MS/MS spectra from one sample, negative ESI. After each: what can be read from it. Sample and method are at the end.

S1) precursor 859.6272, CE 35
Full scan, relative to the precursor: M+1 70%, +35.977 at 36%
859.625 100 precursor
786.550 6
746.968 6
412.207 6
297.241 6 C18H33O3-
281.247 26 C18H33O2-
255.232 7 C16H31O2-
225.112 10 C12H17O4-
200.088 5
190.987 5
181.123 5 C11H17O2-
175.082 5
122.123 5
ID: Best ion formula, uncertain: C51H87O10-. Eluted at 228 s.

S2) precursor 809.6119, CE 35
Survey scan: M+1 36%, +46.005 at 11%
809.612 100 precursor
591.674 3
571.384 6 C31H55O9-
529.371 5 C29H53O8-
503.696 3
499.360 3 C28H51O7-
483.748 3
297.242 12 C18H33O3-
273.133 5 C13H21O6-
255.232 16 C16H31O2-
217.107 3 C10H17O5-
199.096 4 C10H15O4-
155.107 15 C9H15O2-
125.096 4 C8H13O-
ID: Best ion formula, uncertain: C47H85O10-. Estimated probability 0.85. Eluted at 224 s.

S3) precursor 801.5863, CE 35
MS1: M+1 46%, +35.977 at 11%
801.586 100 precursor
689.279 10
578.393 9
539.357 20 C30H51O8-
523.362 19 C30H51O7-
328.125 7
295.226 22 C18H31O3-
279.231 19 C18H31O2-
261.134 12 C12H21O6-
187.096 10 C9H15O4-
173.135 8
158.975 17
125.096 26 C8H13O-
115.920 8
ID: Best ion formula, uncertain: C48H81O9-. Eluted at 230 s.

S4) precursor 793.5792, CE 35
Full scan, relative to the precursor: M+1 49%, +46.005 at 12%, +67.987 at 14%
793.579 100 precursor
596.877 5
555.349 9 C30H51O9-
514.202 4
499.362 12 C28H51O7-
497.346 8 C28H49O7-
311.222 10 C18H31O4-
295.226 13 C18H31O3-
281.247 4 C18H33O2-
261.133 11 C12H21O6-
255.231 34 C16H31O2-
253.217 4 C16H29O2-
187.096 20 C9H15O4-
125.096 37 C8H13O-
ID: Best ion formula, uncertain: C46H81O10-. Eluted at 227 s.

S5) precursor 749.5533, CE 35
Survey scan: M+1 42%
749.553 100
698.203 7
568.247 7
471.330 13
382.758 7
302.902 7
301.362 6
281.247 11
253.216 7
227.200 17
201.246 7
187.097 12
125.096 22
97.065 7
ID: Tentative formulas, best first: C44H77O9-, score 0.27. Eluted at 227 s.

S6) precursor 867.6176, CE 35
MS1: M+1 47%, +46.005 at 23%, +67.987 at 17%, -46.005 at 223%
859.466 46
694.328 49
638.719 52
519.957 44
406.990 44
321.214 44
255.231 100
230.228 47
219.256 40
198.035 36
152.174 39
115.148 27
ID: The ion is C49H87O12-. This ion alone may not settle the call. Much of the strong signal is not assigned to this ion. Eluted at 230 s.

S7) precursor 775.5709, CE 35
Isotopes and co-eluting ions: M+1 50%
775.569 100 precursor
637.623 5
539.358 19 C30H51O8-
497.346 19 C28H49O7-
309.343 4
295.226 15 C18H31O3-
261.132 8 C12H21O6-
253.216 28 C16H29O2-
252.105 3
243.122 6 C12H19O5-
187.097 15 C9H15O4-
179.865 4
125.096 39 C8H13O-
97.065 4 C6H9O-
ID: Best ion formula, uncertain: C46H79O9-. Eluted at 228 s.

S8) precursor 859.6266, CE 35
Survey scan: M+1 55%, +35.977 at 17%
859.626 100 precursor
846.804 5
595.382 11 C33H55O9-
569.921 4
297.242 11 C18H33O3-
295.226 9 C18H31O3-
281.247 23 C18H33O2-
255.231 8 C16H31O2-
243.121 4 C12H19O5-
241.107 4 C12H17O5-
225.112 7 C12H17O4-
197.117 7 C11H17O3-
181.122 5 C11H17O2-
125.096 6 C8H13O-
ID: Best ion formula, uncertain: C51H87O10-. Eluted at 225 s.

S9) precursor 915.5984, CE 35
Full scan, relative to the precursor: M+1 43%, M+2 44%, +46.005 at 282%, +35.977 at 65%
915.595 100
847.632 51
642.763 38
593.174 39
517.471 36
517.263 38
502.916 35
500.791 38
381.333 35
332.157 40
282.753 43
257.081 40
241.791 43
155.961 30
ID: Best ion formula, uncertain: C56H83O10-. This ion alone may not settle the call. Much of the strong signal is not assigned to this ion. Eluted at 225 s.

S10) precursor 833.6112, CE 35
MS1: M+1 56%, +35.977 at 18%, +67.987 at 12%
833.611 100 precursor
591.873 3
569.365 5 C31H53O9-
566.743 3
555.387 7 C31H55O8-
553.373 4 C31H53O8-
297.241 4 C18H33O3-
295.227 10 C18H31O3-
281.247 15 C18H33O2-
255.231 11 C16H31O2-
243.123 4 C12H19O5-
225.112 10 C12H17O4-
181.122 4 C11H17O2-
155.107 10 C9H15O2-
ID: Best ion formula, uncertain: C49H85O10-. Eluted at 226 s.

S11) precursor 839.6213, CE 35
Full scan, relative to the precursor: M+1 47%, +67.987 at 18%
839.620 100 precursor
821.610 31 C48H85O10- (H2O lost)
809.234 11
594.348 8
583.385 13 C32H55O9-
576.925 7
543.382 8
530.152 9
506.832 9
295.226 11 C18H31O3-
268.112 8
255.231 17 C16H31O2-
171.102 11 C9H15O3-
169.122 11 C10H17O2-
ID: Best ion formula, uncertain: C48H87O11-. This ion alone may not settle the call. Estimated probability 0.60. Eluted at 229 s.

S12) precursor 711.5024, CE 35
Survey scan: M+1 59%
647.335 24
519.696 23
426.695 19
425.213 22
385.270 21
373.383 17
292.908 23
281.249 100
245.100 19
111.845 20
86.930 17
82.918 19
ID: Tentative formulas, best first: C40H71O10-, score 0.24. Eluted at 230 s.

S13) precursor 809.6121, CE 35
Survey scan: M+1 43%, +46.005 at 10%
809.611 100 precursor
749.795 3
658.496 3
571.381 7 C31H55O9-
529.373 6 C29H53O8-
297.242 9 C18H33O3-
291.143 6 C13H23O7-
255.231 14 C16H31O2-
217.107 6 C10H17O5-
199.097 7 C10H15O4-
171.101 6 C9H15O3-
158.974 4
155.107 11 C9H15O2-
100.933 3
ID: Best ion formula, uncertain: C47H85O10-. Estimated probability 0.85. Eluted at 231 s.

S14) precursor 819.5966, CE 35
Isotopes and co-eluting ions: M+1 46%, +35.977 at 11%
819.596 100 precursor
790.082 4
759.536 12 C45H75O9- (C3H8O lost)
555.350 6 C30H51O9-
525.378 9 C30H53O7-
311.222 7 C18H31O4-
295.227 5 C18H31O3-
293.211 5 C18H29O3-
281.247 30 C18H33O2-
261.133 6 C12H21O6-
255.231 10 C16H31O2-
243.122 5 C12H19O5-
187.097 13 C9H15O4-
125.096 27 C8H13O-
ID: Best ion formula, uncertain: C48H83O10-. Eluted at 230 s.

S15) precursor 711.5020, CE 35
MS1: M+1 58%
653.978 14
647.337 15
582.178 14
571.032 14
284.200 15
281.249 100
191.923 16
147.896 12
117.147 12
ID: Tentative formulas, best first: C40H71O10-, score 0.11; C47H67O5-, score 0.09. Eluted at 226 s.

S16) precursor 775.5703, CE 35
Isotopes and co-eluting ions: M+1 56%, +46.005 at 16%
775.569 100 precursor
762.589 8
597.385 7
539.355 12 C30H51O8-
497.345 16 C28H49O7-
304.992 7
295.226 19 C18H31O3-
281.246 10 C18H33O2-
261.133 12 C12H21O6-
253.216 28 C16H29O2-
243.122 8 C12H19O5-
187.096 19 C9H15O4-
125.096 39 C8H13O-
125.092 7
ID: Best ion formula, uncertain: C46H79O9-. This ion alone may not settle the call. Estimated probability 0.74. Eluted at 231 s.

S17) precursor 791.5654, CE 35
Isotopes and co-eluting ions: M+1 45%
791.565 100 precursor
691.476 78 C40H67O9-
537.336 11 C30H49O8-
499.362 32 C28H51O7-
497.347 14 C28H49O7-
293.210 14 C18H29O3-
291.195 12 C18H27O3-
281.248 10 C18H33O2-
261.133 15 C12H21O6-
255.231 63 C16H31O2-
253.216 19 C16H29O2-
243.123 12 C12H19O5-
187.096 34 C9H15O4-
125.096 74 C8H13O-
ID: Best ion formula, uncertain: C46H79O10-. Eluted at 223 s.

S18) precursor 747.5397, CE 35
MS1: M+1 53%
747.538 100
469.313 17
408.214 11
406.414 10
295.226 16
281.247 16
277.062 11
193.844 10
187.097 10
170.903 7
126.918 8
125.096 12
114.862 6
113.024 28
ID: Tentative formulas, best first: C44H75O9-, score 0.36. Eluted at 228 s.

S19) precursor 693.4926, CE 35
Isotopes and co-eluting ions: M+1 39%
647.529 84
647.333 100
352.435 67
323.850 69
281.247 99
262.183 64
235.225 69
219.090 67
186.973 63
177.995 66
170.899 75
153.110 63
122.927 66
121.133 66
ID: Best ion formula, uncertain: C38H68F3O7-. This ion alone may not settle the call. Much of the strong signal is not assigned to this ion. Eluted at 231 s.

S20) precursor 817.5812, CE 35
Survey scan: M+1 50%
817.580 100 precursor
717.491 36 C42H69O9-
553.335 20 C30H49O9-
525.378 24 C30H53O7-
523.362 12 C30H51O7-
309.205 10 C18H29O4-
293.211 22 C18H29O3-
291.195 17 C18H27O3-
281.247 50 C18H33O2-
279.232 20 C18H31O2-
261.132 15 C12H21O6-
243.122 12 C12H19O5-
187.096 36 C9H15O4-
125.096 57 C8H13O-
ID: Best ion formula, uncertain: C48H81O10-. Eluted at 224 s.

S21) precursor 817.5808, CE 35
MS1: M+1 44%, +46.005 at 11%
817.581 100 precursor
717.492 67 C42H69O9-
611.056 8
553.336 16 C30H49O9-
525.377 27 C30H53O7-
523.360 17 C30H51O7-
309.205 9 C18H29O4-
293.211 16 C18H29O3-
291.195 14 C18H27O3-
281.247 50 C18H33O2-
279.231 26 C18H31O2-
261.133 11 C12H21O6-
187.096 23 C9H15O4-
125.096 49 C8H13O-
ID: Best ion formula, uncertain: C48H81O10-. Eluted at 227 s.

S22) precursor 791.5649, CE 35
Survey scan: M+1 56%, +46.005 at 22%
791.567 100 precursor
773.553 18 C46H77O9- (H2O lost)
745.400 15
691.477 15 C40H67O9-
672.265 15
499.360 15 C28H51O7-
355.989 12
281.246 17 C18H33O2-
261.132 13 C12H21O6-
255.232 42 C16H31O2-
212.921 12
187.096 28 C9H15O4-
125.096 49 C8H13O-
97.065 16 C6H9O-
ID: Best ion formula, uncertain: C46H79O10-. Eluted at 231 s.

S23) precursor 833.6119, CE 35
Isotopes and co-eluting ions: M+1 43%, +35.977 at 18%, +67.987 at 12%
833.612 100 precursor
787.447 6
621.866 3
569.367 5 C31H53O9-
555.386 6 C31H55O8-
529.086 3
318.285 3
297.241 4 C18H33O3-
295.226 8 C18H31O3-
281.247 10 C18H33O2-
272.778 4
255.231 12 C16H31O2-
155.107 9 C9H15O2-
125.097 4 C8H13O-
ID: Best ion formula, uncertain: C49H85O10-. Eluted at 229 s.

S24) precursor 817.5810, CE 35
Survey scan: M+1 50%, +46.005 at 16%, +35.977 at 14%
817.579 100 precursor
717.492 71 C42H69O9-
553.338 17 C30H49O9-
537.342 18 C30H49O8-
525.378 44 C30H53O7-
523.360 16 C30H51O7-
339.054 13
303.358 13
293.210 18 C18H29O3-
291.195 14 C18H27O3-
281.247 54 C18H33O2-
279.231 24 C18H31O2-
187.096 39 C9H15O4-
125.096 56 C8H13O-
ID: Best ion formula, uncertain: C48H81O10-. Eluted at 230 s.

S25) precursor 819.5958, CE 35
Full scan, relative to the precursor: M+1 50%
819.595 100 precursor
759.535 9 C45H75O9- (C3H8O lost)
555.351 8 C30H51O9-
525.378 8 C30H53O7-
311.221 6 C18H31O4-
295.225 4 C18H31O3-
293.210 3 C18H29O3-
281.247 22 C18H33O2-
261.133 6 C12H21O6-
255.231 6 C16H31O2-
243.122 3 C12H19O5-
187.096 10 C9H15O4-
171.102 2 C9H15O3-
125.096 20 C8H13O-
ID: Best ion formula, uncertain: C48H83O10-. Eluted at 227 s.

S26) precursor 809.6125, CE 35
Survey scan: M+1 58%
809.611 100 precursor
571.383 5 C31H55O9-
529.372 7 C29H53O8-
297.242 9 C18H33O3-
291.143 4 C13H23O7-
273.133 4 C13H21O6-
255.231 17 C16H31O2-
217.107 5 C10H17O5-
199.096 4 C10H15O4-
171.101 3 C9H15O3-
158.975 5
155.107 13 C9H15O2-
125.096 3 C8H13O-
100.933 3
ID: Best ion formula, uncertain: C47H85O10-. Estimated probability 0.85. Eluted at 228 s.

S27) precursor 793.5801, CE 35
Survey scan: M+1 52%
793.580 100 precursor
693.485 3
555.351 9 C30H51O9-
499.361 12 C28H51O7-
456.991 2
311.221 9 C18H31O4-
295.223 2
293.210 3 C18H29O3-
261.133 6 C12H21O6-
255.231 26 C16H31O2-
243.122 5 C12H19O5-
187.096 16 C9H15O4-
125.096 28 C8H13O-
97.065 3 C6H9O-
ID: Best ion formula, uncertain: C46H81O10-. Eluted at 223 s.

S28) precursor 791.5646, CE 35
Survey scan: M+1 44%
791.566 100 precursor
745.401 13
728.867 13
694.404 10
691.476 31 C40H67O9-
553.339 13 C30H49O9-
499.362 15 C28H51O7-
291.195 13 C18H27O3-
255.231 58 C16H31O2-
240.827 11
237.199 10
204.822 11
187.097 37 C9H15O4-
125.096 49 C8H13O-
ID: Best ion formula, uncertain: C46H79O10-. Eluted at 228 s.

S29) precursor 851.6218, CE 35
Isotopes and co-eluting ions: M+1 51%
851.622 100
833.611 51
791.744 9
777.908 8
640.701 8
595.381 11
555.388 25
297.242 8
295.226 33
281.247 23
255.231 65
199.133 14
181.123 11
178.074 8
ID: Precursor loses H2O to 833.611. Eluted at 227 s.

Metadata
Species: Homo sapiens
Instrument: Obitrap ID-X Tribrid
Time: 872 days post-mortem
Material: tibial bone
Decomposition stage: Skeletonised
Method: HILIC, negative ESI, metabolomics
Clinical group: deceased body donor
Data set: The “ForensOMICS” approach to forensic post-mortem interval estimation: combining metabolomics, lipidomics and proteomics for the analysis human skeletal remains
